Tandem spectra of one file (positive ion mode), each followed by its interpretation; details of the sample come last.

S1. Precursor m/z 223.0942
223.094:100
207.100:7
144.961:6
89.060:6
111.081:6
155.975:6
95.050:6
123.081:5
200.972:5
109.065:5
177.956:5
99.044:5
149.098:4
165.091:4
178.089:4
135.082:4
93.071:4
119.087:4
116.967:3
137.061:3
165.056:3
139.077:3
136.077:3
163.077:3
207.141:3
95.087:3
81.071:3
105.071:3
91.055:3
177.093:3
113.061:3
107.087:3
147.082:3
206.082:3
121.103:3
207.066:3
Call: Best ion formula, uncertain: C10H16NaO4+. Observed at 1.2 min.

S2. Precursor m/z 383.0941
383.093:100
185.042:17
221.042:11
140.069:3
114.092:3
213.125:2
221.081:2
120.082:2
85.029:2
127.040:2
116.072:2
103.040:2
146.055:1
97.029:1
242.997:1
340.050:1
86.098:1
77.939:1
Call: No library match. No formula scored well. Precursor loses C6H10O5 to 221.042. Fragments with one fitting formula: 127.040 C6H7O3+, 114.092 C6H12NO+, 103.040 C4H7O3+, 97.029 C5H5O2+, 85.029 C4H5O2+. Observed at 1.1 min.

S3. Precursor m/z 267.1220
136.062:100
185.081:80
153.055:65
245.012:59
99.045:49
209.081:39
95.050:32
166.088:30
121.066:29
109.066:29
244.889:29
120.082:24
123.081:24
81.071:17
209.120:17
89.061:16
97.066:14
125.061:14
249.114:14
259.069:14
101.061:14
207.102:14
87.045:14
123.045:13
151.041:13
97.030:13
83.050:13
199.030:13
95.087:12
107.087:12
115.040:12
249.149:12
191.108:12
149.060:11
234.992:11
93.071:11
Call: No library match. No formula scored well. Precursor loses C2H4O2 to 207.102. Fragments with one fitting formula: 123.081 C8H11O+, 120.082 C8H10N+, 97.066 C6H9O+, 95.050 C6H7O+, 81.071 C6H9+. Possible markers: 120.082 (phenylalanine immonium). Observed at 1.2 min.

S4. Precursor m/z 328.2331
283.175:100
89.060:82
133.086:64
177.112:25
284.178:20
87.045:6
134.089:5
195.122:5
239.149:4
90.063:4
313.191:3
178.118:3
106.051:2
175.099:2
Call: Tentatively CCOCCOCCOCCOCCOCCOCCO (C14H30O7, [M+NH4]+). Likely class: Organooxygen compounds. (p = 0.62). Observed at 1.2 min.
Fragment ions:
- 87.045 C4H7O2+
- 89.060 C4H9O2+
- 177.112 C8H17O4+
- 195.122 C8H19O5+
- 239.149 C10H23O6+ (loss of C4H11NO)
- 283.175 C12H27O7+ (loss of C2H7N)
Ranked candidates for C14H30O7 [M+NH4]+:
- 0.62 CCOCCOCCOCCOCCOCCOCCO
- 0.38 something else

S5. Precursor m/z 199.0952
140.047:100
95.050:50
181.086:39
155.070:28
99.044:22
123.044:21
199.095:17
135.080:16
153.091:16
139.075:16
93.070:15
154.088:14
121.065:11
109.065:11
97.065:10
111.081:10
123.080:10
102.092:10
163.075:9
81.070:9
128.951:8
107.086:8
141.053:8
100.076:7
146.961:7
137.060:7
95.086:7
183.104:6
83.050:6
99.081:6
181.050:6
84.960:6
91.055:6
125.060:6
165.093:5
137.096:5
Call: Likely formula C10H14O4 ([M+H]+, ion C10H15O4+). This scan alone may not settle the call. (p = 0.85). Observed at 1.1 min.
Fragment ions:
- 81.070 C6H9+
- 83.050 C5H7O+
- 91.055 C7H7+
- 93.070 C7H9+
- 95.050 C6H7O+
- 95.086 C7H11+
- 97.065 C6H9O+
- 99.044 C5H7O2+
- 99.081 C6H11O+
- 107.086 C8H11+ (loss of C2H4O4)
- 109.065 C7H9O+ (loss of C3H6O3)
- 111.081 C7H11O+ (loss of C3H4O3)
- 121.065 C8H9O+ (loss of C2H6O3)
- 123.044 C7H7O2+ (loss of C3H8O2)
- 123.080 C8H11O+ (loss of C2H4O3)
- 125.060 C7H9O2+ (loss of C3H6O2)
- 135.080 C9H11O+ (loss of CH2O2 + H2O)
- 137.060 C8H9O2+ (loss of C2H6O2)
- 137.096 C9H13O+ (loss of CH2O3)
- 139.075 C8H11O2+ (loss of C2H4O2)
- 140.047 C7H8O3+•
- 153.091 C9H13O2+ (loss of CH2O2)
- 155.070 C8H11O3+ (loss of C2H4O)
- 163.075 C10H11O2+ (loss of 2 H2O)
- 181.086 C10H13O3+ (loss of H2O)
- 199.095 C10H15O4+ (precursor)

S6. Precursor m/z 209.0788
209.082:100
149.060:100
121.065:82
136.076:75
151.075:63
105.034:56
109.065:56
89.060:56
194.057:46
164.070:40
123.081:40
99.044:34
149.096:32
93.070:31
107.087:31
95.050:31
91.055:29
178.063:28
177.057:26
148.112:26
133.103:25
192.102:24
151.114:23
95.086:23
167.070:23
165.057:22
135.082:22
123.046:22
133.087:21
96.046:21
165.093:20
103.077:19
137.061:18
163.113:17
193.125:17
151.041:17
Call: Best ion formula, uncertain: C11H13O4+. (p = 0.85). Observed at 1.2 min.
Fragment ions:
- 89.060 C4H9O2+
- 91.055 C7H7+
- 93.070 C7H9+
- 95.050 C6H7O+
- 95.086 C7H11+
- 99.044 C5H7O2+
- 105.034 C7H5O+
- 109.065 C7H9O+
- 121.065 C8H9O+ (loss of C3H4O3)
- 123.081 C8H11O+ (loss of C3H2O3)
- 149.060 C9H9O2+ (loss of C2H4O2)
- 151.075 C9H11O2+ (loss of C2H2O2)
- 167.070 C9H11O3+ (loss of C2H2O)
- 178.063 C10H10O3+•
- 194.057 C10H10O4+•
- 209.082 C11H13O4+ (precursor)

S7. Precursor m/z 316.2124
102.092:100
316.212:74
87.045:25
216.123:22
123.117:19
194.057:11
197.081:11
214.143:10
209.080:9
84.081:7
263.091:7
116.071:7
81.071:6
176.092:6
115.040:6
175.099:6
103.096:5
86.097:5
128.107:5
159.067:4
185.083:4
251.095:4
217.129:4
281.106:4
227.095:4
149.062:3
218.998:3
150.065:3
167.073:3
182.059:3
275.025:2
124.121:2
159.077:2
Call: Best ion formula, uncertain: C16H30NO5+. (p = 0.58). Observed at 1.1 min.
Fragment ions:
- 81.071 C6H9+
- 84.081 C5H10N+
- 86.097 C5H12N+
- 87.045 C4H7O2+
- 102.092 C5H12NO+
- 116.071 C5H10NO2+
- 123.117 C9H15+
- 128.107 C7H14NO+
- 176.092 C7H14NO4+
- 214.143 C11H20NO3+
- 216.123 C10H18NO4+
- 316.212 C16H30NO5+ (precursor)
Ranked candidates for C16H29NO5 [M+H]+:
- 0.44 COC(=O)CCC(=O)OCCN1C(C)(C)CC(O)CC1(C)C
- 0.56 something else

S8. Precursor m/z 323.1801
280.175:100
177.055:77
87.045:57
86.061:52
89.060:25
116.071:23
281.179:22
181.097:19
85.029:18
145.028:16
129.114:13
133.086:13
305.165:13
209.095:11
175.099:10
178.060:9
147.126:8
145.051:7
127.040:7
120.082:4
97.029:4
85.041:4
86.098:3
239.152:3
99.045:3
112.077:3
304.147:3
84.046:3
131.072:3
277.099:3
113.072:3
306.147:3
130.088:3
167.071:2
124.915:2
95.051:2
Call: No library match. No formula scored well. Precursor loses HNCO to 280.175. Fragments with one fitting formula: 129.114 C5H13N4+, 116.071 C5H10NO2+, 89.060 C4H9O2+, 87.045 C4H7O2+, 86.061 C4H8NO+, 85.029 C4H5O2+. Possible markers: 89.060 (polyethylene glycol unit). Observed at 1.2 min.

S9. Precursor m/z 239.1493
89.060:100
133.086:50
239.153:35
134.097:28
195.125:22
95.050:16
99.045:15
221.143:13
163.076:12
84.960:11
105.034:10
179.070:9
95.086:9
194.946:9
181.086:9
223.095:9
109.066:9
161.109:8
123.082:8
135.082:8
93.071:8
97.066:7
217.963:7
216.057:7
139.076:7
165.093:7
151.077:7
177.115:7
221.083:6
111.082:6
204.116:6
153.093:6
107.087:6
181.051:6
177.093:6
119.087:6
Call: Best ion formula, uncertain: C10H23O6+. May be an in-source fragment. (p = 0.58). Observed at 1.2 min.
Fragment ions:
- 89.060 C4H9O2+
- 95.050 C6H7O+
- 95.086 C7H11+
- 99.045 C5H7O2+
- 105.034 C7H5O+
- 139.076 C8H11O2+

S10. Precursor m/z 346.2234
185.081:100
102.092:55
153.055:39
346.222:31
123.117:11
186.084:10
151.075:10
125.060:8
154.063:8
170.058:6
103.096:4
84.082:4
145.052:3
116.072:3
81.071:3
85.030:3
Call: Likely formula C17H31NO6 ([M+H]+, ion C17H32NO6+). This scan alone may not settle the call. (p = 0.90). Observed at 1.2 min.
Fragment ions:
- 102.092 C5H12NO+
- 123.117 C9H15+
- 125.060 C7H9O2+
- 151.075 C9H11O2+
- 153.055 C8H9O3+
- 185.081 C9H13O4+
- 346.222 C17H32NO6+ (precursor)
Ranked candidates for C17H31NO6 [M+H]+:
- 0.13 CC1(C)CC(OC(=O)CCC(=O)OCCO)CC(C)(C)N1CCO (in silico)
- 0.04 CC1(C)CC(OCCOC(=O)CCC(=O)O)CC(C)(C)N1CCO (in silico)
- 0.83 something else

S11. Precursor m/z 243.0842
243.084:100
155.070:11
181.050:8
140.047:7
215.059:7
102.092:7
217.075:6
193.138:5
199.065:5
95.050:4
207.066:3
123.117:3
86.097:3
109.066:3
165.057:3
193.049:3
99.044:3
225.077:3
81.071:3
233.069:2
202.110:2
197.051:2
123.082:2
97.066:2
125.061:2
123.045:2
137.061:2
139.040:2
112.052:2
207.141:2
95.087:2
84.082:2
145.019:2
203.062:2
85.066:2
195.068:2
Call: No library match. No formula scored well. Fragments with one fitting formula: 99.044 C5H7O2+. Observed at 1.1 min.

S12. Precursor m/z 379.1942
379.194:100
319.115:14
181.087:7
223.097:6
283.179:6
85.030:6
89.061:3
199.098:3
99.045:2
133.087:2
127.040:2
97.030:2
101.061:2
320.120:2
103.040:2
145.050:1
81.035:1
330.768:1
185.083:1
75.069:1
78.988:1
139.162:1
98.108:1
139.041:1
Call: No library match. No formula scored well. Fragments with one fitting formula: 127.040 C6H7O3+, 103.040 C4H7O3+, 101.061 C5H9O2+, 99.045 C5H7O2+, 89.061 C4H9O2+. Possible markers: 89.061 (polyethylene glycol unit). Observed at 1.3 min.

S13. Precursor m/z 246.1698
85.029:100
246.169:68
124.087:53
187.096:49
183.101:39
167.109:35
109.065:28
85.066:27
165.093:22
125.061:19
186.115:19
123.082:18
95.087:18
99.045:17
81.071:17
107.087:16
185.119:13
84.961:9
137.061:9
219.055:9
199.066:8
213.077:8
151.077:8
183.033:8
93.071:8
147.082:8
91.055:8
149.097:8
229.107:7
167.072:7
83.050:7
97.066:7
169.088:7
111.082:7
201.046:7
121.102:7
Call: Composition C12H24NO4+; not identified further. Observed at 1.2 min.

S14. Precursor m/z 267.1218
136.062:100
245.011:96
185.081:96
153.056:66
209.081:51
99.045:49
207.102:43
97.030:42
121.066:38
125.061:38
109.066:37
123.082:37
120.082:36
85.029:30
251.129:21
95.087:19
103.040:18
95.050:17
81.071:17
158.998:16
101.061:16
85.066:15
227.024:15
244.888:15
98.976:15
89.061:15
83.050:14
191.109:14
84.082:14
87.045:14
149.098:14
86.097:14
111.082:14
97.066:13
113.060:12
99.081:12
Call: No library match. No formula scored well. Precursor loses C2H4O2 to 207.102. Fragments with one fitting formula: 113.060 C6H9O2+, 99.081 C6H11O+, 89.061 C4H9O2+, 85.066 C5H9O+. Observed at 1.3 min.

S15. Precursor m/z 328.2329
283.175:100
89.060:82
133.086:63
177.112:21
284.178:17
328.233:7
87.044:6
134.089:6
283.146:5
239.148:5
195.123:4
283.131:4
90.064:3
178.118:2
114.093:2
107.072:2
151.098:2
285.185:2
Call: Tentatively CCOCCOCCOCCOCCOCCOCCO (C14H30O7, [M+NH4]+). Likely class: Organooxygen compounds. (p = 0.62). Observed at 1.1 min.
Fragment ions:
- 87.044 C4H7O2+
- 89.060 C4H9O2+
- 177.112 C8H17O4+
- 195.123 C8H19O5+
- 239.148 C10H23O6+ (loss of C4H11NO)
- 283.175 C12H27O7+ (loss of C2H7N)
- 328.233 C14H34NO7+ (precursor)
Ranked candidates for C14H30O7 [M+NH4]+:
- 0.62 CCOCCOCCOCCOCCOCCOCCO
- 0.38 something else

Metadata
Source given for the study: environmental samples
MS platform: Q-Exactive
Preparation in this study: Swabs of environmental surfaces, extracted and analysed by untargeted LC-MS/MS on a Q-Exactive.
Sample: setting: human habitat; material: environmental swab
Project: MS Human Habitat Group 2
Keywords: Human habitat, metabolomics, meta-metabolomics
